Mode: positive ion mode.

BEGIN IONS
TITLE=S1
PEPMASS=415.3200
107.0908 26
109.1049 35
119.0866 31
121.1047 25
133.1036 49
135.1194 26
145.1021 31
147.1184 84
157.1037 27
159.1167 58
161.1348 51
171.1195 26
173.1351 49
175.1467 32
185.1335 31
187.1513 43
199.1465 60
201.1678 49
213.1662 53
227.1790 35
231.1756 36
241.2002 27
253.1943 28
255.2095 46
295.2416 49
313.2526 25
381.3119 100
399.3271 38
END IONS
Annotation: Ion formula C27H43O3+; adduct and structure open. This scan alone may not settle the call. RT = 363 s

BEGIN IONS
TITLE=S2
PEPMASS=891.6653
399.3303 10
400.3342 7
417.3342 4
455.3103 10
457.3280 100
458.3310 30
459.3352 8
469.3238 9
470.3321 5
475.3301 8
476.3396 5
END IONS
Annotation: Best ion formula, uncertain: C54H92NaO8+. This scan alone may not settle the call. Confidence 0.72. RT = 364 s.
Assigned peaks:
- 457.3280 C27H46NaO4+
- 455.3103 C27H44NaO4+
- 399.3303 C27H43O2+

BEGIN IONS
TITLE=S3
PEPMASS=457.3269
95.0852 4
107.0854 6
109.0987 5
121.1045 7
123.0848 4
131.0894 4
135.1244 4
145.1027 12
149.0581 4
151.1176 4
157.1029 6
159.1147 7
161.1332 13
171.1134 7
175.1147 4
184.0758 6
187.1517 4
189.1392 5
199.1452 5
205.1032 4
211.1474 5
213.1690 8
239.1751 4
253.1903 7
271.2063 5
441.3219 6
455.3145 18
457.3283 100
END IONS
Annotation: Unassigned. RT = 365 s

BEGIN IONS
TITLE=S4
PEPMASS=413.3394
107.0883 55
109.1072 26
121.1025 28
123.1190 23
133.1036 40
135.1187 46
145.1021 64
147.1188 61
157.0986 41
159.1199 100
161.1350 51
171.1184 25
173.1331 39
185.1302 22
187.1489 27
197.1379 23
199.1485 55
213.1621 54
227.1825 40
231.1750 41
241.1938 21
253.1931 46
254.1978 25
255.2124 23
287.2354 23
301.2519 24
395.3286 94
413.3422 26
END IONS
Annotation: Ion formula C28H45O2+; adduct and structure open. Likely class: Steroids and steroid derivatives. Confidence 1.00. RT = 372 s.
Assigned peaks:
- 413.3422 C28H45O2+ (precursor)
- 395.3286 C28H43O+
- 301.2519 C21H33O+
- 287.2354 C20H31O+
- 255.2124 C19H27+
- 241.1938 C18H25+
- 231.1750 C16H23O+
- 227.1825 C17H23+
- 199.1485 C15H19+
- 187.1489 C14H19+
- 173.1331 C13H17+
- 171.1184 C13H15+
- 147.1188 C11H15+
- 145.1021 C11H13+
- 135.1187 C10H15+
- 123.1190 C9H15+
- 121.1025 C9H13+

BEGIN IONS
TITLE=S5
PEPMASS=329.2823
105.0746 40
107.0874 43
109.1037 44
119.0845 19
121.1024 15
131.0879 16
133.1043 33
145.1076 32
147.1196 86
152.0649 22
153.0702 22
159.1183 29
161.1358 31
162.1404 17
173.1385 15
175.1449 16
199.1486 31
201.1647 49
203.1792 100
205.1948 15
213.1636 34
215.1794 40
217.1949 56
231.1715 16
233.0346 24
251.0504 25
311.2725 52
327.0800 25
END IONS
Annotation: Best ion formula, uncertain: C23H37O+. RT = 373 s

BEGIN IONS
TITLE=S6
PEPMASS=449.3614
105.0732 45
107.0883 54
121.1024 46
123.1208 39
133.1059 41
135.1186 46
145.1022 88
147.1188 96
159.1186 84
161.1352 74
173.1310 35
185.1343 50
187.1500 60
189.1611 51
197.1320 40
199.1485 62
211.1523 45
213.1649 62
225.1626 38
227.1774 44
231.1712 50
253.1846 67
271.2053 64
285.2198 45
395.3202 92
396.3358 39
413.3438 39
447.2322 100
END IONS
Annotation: Likely formula C28H48O4 ([M+H]+, ion C28H49O4+). RT = 374 s

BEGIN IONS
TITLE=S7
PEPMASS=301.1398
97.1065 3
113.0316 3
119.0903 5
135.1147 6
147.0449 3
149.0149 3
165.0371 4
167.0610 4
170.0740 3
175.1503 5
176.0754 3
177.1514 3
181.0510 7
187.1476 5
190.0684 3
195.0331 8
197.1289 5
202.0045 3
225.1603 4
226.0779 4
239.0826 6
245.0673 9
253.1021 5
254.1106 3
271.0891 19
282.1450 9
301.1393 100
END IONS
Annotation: Best ion formula, uncertain: C16H22NaO4+. This scan alone may not settle the call. RT = 379 s

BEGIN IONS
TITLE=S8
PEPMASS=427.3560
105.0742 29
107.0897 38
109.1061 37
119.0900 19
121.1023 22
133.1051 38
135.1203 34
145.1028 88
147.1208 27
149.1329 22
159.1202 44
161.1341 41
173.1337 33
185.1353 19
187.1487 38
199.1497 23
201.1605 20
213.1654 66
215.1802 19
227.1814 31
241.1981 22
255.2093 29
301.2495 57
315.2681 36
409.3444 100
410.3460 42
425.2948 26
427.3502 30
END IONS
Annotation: Candidate ion formulas, none certain: C29H47O2+ (53% of fragment height); C24H47N2O4+ (59% of fragment height). Under C29H47O2+: fragments: 409.3444 C29H45O+, 315.2681 C22H35O+, 255.2093 C19H27+, 241.1981 C18H25+, 227.1814 C17H23+, 215.1802 C16H23+, 213.1654 C16H21+, 199.1497 C15H19+, 187.1487 C14H19+, 173.1337 C13H17+, 161.1341 C12H17+, 149.1329 C11H17+, 145.1028 C11H13+, 121.1023 C9H13+. RT = 398 s

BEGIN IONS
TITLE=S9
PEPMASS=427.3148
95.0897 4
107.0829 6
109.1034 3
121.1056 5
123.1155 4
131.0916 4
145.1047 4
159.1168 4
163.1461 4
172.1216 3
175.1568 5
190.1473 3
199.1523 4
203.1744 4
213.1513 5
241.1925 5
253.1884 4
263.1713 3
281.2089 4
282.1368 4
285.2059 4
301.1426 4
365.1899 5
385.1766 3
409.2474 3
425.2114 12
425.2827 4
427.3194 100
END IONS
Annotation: Best ion formula, uncertain: C28H43O3+. This scan alone may not settle the call. RT = 409 s

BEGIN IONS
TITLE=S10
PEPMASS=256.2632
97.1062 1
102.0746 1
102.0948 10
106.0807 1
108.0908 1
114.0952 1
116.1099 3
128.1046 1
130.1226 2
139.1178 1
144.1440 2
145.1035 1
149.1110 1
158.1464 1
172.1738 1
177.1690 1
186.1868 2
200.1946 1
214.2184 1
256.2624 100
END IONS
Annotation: Best ion formula, uncertain: C16H34NO+. This scan alone may not settle the call. RT = 422 s

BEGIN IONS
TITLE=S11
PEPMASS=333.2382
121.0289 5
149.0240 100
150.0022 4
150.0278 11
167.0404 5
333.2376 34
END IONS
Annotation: Best ion formula, uncertain: C19H34NaO3+. Another ion of the same compound would help confirm this. RT = 431 s

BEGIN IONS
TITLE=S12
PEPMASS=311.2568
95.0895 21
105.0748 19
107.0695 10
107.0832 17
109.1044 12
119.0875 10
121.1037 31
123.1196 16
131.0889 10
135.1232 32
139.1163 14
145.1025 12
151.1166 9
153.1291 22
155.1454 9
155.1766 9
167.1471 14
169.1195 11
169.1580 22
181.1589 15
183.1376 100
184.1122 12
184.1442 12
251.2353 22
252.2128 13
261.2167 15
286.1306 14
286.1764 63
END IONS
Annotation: Best ion formula, uncertain: C19H35O3+. Some main peaks are unassigned, so the spectrum may be mixed. RT = 433 s

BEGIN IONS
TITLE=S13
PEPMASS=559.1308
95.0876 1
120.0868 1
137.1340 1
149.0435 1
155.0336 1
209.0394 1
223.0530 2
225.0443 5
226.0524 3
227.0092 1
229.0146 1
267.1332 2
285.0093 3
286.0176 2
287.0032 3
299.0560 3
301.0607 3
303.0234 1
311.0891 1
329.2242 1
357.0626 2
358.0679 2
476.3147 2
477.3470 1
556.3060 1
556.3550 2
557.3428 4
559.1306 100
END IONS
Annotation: Small ions: 137.1340 C10H17+, 95.0876 C7H11+. RT = 458 s

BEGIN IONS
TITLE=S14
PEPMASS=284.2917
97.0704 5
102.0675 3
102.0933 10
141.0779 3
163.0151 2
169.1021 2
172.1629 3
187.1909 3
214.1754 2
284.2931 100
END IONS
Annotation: Best ion formula, uncertain: C18H38NO+. This scan alone may not settle the call. RT = 458 s

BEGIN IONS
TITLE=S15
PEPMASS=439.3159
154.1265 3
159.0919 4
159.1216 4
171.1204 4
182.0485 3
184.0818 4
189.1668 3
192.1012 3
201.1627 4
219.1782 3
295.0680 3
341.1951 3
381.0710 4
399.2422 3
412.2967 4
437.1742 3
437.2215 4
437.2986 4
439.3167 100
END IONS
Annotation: Ion formula C27H44NaO3+; adduct and structure open. Another ion of the same compound would help confirm this. RT = 469 s

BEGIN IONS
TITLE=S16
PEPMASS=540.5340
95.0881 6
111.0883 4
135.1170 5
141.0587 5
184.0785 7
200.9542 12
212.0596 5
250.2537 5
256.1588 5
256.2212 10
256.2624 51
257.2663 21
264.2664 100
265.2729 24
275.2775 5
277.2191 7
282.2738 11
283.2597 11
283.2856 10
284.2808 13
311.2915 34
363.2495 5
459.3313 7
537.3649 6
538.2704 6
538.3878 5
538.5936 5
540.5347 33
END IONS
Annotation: Best ion formula, uncertain: C34H70NO3+. RT = 473 s

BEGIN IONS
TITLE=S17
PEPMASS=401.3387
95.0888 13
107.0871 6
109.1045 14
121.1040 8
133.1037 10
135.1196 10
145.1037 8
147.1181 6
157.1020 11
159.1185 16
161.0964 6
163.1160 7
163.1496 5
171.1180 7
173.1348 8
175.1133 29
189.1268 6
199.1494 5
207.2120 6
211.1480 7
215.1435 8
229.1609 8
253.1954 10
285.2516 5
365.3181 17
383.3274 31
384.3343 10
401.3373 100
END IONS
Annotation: Losses from the precursor: 2 H2O to 365.3181. Small ions: 171.1180 C13H15+, 163.1496 C12H19+, 157.1020 C12H13+, 147.1181 C11H15+, 107.0871 C8H11+. Candidate ion formulas, none certain: C22H45N2O4+ (58% of fragment height). RT = 478 s

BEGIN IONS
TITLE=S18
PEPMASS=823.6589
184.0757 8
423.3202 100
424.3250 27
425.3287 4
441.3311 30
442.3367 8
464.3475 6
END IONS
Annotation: Ion formula C54H88NaO4+; adduct and structure open. RT = 479 s

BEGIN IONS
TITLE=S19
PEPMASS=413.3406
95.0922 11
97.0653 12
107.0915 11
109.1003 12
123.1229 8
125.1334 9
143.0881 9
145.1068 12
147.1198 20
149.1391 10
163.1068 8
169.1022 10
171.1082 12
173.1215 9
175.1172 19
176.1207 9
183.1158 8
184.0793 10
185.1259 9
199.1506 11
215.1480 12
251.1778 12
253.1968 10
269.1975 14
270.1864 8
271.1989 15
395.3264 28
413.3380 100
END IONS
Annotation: Small ions: 169.1022 C13H13+, 163.1068 C6H15N2O3+, 149.1391 C5H17N4O+, 125.1334 C9H17+. RT = 481 s

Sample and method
Source given for the study: animalia
Mass spectrometer: maXis
Preparation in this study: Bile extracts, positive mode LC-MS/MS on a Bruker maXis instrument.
Method: positive mode LC-MS/MS, maXis
Material: bile
Data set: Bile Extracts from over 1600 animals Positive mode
